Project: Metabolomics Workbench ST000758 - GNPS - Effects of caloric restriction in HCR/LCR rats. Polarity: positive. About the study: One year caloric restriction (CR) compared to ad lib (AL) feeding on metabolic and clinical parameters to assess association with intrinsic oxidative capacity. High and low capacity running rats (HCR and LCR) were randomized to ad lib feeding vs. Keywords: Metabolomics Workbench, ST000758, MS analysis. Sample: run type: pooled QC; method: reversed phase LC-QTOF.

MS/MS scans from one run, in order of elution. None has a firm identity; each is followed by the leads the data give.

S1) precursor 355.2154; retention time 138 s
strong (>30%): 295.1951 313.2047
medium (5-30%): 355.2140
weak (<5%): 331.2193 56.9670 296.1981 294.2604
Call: Neutral losses: C2H2O to 313.2047, C2H4O2 to 295.1951. Formula: undetermined. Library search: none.

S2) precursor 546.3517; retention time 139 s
strong (>30%): 546.3521 [precursor] 487.2788 [C23H45NaO7P+ (loss of C3H9N)]
medium (5-30%): 341.3055 [C21H41O3+] 146.9813 [C2H5NaO4P+]
weak (<5%): 104.1079 529.2700 86.0966
Call: Likely the lipid LPC 18:0 (C26H54NO7P, [M+Na]+).

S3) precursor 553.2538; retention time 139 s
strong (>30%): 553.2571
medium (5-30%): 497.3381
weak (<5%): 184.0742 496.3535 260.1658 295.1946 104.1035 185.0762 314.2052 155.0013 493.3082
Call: Ion formula probably C33H38NaO6+. Another ion of the same compound would help confirm this.

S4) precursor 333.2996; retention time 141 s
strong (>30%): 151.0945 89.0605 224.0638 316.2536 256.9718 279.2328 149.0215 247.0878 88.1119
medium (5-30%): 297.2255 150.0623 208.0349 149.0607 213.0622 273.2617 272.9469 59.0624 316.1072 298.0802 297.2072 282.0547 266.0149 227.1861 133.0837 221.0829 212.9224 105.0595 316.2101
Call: Ion formula probably C19H41O4+. A better scan would help confirm this.

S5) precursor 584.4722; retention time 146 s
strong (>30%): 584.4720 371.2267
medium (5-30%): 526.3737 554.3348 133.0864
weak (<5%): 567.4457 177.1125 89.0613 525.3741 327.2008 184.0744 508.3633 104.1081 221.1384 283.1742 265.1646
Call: Neutral losses: NH3 to 567.4457. Fragments with one fitting formula: 133.0864 C6H13O3+. Often a marker: 133.0864 (polyethylene glycol unit); isomers are possible. Formula: undetermined. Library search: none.

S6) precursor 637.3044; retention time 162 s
strong (>30%): 637.3040 [precursor] 581.2420 [C29H43O8P2+ (loss of C4H8)]
medium (5-30%): 525.1802 [C25H35O8P2+] 337.0237 [C11H15O8P2+] 393.0862 [C15H23O8P2+]
weak (<5%): 469.1178 [C21H27O8P2+]
Call: Ion formula probably C33H51O8P2+. Another ion of the same compound would help confirm this.

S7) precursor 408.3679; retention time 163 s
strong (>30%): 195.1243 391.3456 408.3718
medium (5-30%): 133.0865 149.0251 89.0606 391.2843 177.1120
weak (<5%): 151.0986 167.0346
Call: Composition C22H50NO5+; not identified further. A better scan would help confirm this.

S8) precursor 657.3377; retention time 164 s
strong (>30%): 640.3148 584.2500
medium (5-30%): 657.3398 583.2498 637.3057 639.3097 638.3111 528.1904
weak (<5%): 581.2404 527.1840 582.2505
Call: Neutral losses: NH3 to 640.3148. Formula: undetermined. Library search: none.

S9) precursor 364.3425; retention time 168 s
strong (>30%): 151.0965 [C6H15O4+] 347.3155 [C20H43O4+ (loss of NH3)]
medium (5-30%): 364.3424 [precursor] 89.0606 133.0861
Call: Likely 2-[2-(2-tetradecoxyethoxy)ethoxy]ethanol, CCCCCCCCCCCCCCOCCOCCOCCO or a close isomer (C20H42O4, [M+NH4]+). Class: Organooxygen compounds.
Candidates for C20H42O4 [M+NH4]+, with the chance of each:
  2-[2-(2-tetradecoxyethoxy)ethoxy]ethanol, CCCCCCCCCCCCCCOCCOCCOCCO 72%
  none of these 28%

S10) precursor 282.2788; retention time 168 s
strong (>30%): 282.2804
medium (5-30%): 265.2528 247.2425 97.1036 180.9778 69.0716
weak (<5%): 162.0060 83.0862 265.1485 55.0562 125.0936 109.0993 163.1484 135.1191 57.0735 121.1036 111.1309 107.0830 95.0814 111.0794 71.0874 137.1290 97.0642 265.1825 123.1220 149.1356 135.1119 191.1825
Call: Composition C18H36NO+; not identified further.

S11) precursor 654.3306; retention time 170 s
strong (>30%): 637.3046 [C33H51O8P2+ (loss of NH3)] 581.2411
medium (5-30%): 654.3318 [precursor] 525.1782
weak (<5%): 393.0865 337.0233
Call: [M+NH4]+ of C33H50O8P2; best candidate, uncertain: CC(C)(C)c1ccc(OP2(=O)OCC3(CO2)COP(=O)(Oc2ccc(C(C)(C)C)cc2C(C)(C)C)OC3)c(C(C)(C)C)c1.
Candidates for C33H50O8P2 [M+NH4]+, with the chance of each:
  CC(C)(C)c1ccc(OP2(=O)OCC3(CO2)COP(=O)(Oc2ccc(C(C)(C)C)cc2C(C)(C)C)OC3)c(C(C)(C)C)c1 63%
  none of these 37%

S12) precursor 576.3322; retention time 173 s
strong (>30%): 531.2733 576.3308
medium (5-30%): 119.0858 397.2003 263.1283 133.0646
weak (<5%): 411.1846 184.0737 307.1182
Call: Formula candidates: C35H46NO6+ (88% of fragment height); C28H51NO9P+ (88% of fragment height). Assuming C35H46NO6+: fragments: 531.2733 C33H39O6+, 397.2003 C24H29O5+, 263.1283 C15H19O4+, 133.0646 C9H9O+, 119.0858 C9H11+. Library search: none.

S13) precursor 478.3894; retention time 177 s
strong (>30%): 88.1128 [C5H14N+] 478.3878 [precursor]
medium (5-30%): 443.3491 461.2979 357.9947
weak (<5%): 371.0999 401.2308 214.9588 172.9423 418.1516 253.9359
Call: Ion formula probably C29H52NO4+.
Candidates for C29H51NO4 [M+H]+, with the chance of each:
  CCCCCNC(=O)CCC(C)C1CCC2C3C(O)CC4CC(O)CCC4(C)C3CC(O)C12C 13%
  CCOC(=O)C1CCC2C3CCC4CC(O)C(OCC)CC4(C)C3C(NCCC(C)C)CC12C 6%
  CCC(CC)NC1CCC2(C)C(C1)CC(O)C1C2CC(O)C2(C)C(C(C)CCC(=O)O)CCC12 4%
  CCOC1(OCC)CCC2(C)C(CCC3C4CCC(C(=O)O)C4(C)CC(NCCC(C)C)C32)C1 4%
  CCOC1(OCC)CCCC2CCC3C4CCC(C(=O)O)C4(C)CC(NCCC(C)C)C3C21C 3%
  none of these 70%

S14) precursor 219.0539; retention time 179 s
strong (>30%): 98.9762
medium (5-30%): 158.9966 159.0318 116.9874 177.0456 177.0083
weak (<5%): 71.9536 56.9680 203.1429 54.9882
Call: Likely metal adduct ion.

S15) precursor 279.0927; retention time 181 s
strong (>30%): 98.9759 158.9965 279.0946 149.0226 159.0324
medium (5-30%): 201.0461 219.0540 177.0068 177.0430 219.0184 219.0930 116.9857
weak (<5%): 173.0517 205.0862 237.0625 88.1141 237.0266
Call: Composition C18H16OP+; not identified further. Much of the strong signal is not assigned to this ion.

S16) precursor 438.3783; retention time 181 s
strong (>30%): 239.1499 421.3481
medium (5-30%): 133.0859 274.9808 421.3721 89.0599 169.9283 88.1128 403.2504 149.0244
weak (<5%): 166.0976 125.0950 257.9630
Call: Fragments with one fitting formula: 89.0599 C4H9O2+, 88.1128 C5H14N+. Formula: undetermined. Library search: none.

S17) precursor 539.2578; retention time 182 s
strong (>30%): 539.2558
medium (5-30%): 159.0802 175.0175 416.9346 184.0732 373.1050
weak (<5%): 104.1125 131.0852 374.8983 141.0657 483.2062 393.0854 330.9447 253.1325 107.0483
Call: Fragments with one fitting formula: 141.0657 C6H9N2O2+, 131.0852 C10H11+. Formula: undetermined. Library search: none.

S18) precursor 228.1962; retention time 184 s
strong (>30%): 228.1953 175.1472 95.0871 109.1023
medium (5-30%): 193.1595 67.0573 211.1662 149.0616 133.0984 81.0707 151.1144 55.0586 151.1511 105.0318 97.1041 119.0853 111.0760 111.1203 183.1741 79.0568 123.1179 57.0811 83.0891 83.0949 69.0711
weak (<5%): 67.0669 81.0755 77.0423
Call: Composition C13H26NO2+; not identified further. A better scan would help confirm this.

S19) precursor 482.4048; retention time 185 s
strong (>30%): 482.4079 [precursor] 283.1772 [C12H27O7+]
medium (5-30%): 465.3737 89.0628 177.1118 133.0880 283.0432 299.0782
weak (<5%): 88.1146 465.1149 297.1042 465.4038 281.0463 157.1027 [C12H13+] 223.0662 447.0862 355.0658 191.0866
Call: Ion C25H56NO7+, likely [M+NH4]+ of C25H52O7; structure open. A better scan would help confirm this.
Candidates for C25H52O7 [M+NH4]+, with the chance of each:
  CCCCCCCCCCCCCOCCOCCOCCOCCOCCOCCO 21%
  CCCCCCCCCCCC(C)OCCOCCOCCOCCOCCOCCO (in silico) 7%
  none of these 72%
